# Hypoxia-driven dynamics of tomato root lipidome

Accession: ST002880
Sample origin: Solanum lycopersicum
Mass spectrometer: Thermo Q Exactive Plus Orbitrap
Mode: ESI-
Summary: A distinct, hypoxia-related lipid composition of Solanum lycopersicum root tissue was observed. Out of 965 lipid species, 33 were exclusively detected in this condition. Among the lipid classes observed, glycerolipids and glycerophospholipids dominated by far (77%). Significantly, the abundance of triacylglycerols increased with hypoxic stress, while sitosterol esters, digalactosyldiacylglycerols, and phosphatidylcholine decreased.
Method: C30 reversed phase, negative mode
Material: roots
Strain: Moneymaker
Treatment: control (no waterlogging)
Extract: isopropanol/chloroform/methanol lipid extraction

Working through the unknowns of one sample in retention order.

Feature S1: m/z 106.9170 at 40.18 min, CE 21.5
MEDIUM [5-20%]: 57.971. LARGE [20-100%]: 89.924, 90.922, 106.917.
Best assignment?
Reads as inorganic or metal-containing ion. This scan alone may not settle the call.

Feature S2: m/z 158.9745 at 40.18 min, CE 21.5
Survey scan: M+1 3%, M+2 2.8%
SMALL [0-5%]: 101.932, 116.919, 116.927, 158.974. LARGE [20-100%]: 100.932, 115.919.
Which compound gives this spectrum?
Reads as inorganic or metal-containing ion.

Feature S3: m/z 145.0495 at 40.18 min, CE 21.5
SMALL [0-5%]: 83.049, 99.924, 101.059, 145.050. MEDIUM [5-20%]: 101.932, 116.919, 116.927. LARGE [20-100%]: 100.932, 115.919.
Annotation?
Reads as inorganic or metal-containing ion. The spectrum may be mixed.

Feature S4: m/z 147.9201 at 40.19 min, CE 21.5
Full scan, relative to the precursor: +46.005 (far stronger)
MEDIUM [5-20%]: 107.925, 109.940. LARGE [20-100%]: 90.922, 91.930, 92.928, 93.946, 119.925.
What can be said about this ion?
Reads as inorganic or metal-containing ion.

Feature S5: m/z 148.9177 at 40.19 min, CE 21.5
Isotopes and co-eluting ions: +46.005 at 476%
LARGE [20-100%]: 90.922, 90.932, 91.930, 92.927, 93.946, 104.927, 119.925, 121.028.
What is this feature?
Reads as inorganic or metal-containing ion.

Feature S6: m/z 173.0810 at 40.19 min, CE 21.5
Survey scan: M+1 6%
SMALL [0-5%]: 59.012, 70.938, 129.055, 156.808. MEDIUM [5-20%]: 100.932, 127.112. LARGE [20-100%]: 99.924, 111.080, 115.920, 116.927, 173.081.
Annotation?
Reads as inorganic or metal-containing ion. This scan alone may not settle the call.

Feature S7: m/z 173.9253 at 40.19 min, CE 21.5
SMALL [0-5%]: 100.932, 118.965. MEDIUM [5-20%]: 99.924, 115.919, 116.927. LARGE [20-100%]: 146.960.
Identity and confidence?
Reads as inorganic or metal-containing ion.

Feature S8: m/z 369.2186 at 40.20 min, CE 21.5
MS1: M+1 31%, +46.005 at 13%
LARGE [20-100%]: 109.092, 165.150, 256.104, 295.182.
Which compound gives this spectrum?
Tentative composition C22H29N2O3-. This scan alone may not settle the call.

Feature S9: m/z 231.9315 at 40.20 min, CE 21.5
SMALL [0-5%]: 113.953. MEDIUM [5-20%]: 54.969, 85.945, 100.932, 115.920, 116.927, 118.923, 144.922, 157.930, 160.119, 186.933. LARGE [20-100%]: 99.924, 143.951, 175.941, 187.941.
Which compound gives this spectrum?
Reads as inorganic or metal-containing ion.

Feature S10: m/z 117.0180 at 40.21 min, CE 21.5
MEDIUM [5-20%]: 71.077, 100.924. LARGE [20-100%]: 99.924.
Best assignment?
Reads as inorganic or metal-containing ion. This scan alone may not settle the call. The spectrum may be mixed.

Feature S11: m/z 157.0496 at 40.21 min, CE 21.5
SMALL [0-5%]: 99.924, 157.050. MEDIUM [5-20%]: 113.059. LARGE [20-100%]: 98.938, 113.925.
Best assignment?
Reads as inorganic or metal-containing ion. The spectrum may be mixed.

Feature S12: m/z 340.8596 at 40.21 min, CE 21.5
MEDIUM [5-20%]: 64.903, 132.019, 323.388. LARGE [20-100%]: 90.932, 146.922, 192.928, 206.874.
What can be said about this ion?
Reads as inorganic or metal-containing ion.

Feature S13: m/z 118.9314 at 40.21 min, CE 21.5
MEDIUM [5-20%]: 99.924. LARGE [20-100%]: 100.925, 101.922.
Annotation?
Reads as inorganic or metal-containing ion. The spectrum may be mixed.

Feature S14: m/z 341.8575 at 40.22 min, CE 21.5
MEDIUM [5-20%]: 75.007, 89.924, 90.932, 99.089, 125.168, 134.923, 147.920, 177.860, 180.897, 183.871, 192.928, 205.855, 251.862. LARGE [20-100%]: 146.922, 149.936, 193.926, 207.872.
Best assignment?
Reads as inorganic or metal-containing ion.

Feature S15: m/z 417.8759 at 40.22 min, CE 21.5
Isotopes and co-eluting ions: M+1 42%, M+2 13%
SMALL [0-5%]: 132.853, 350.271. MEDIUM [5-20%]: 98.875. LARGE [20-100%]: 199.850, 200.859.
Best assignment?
Reads as inorganic or metal-containing ion. This scan alone may not settle the call.
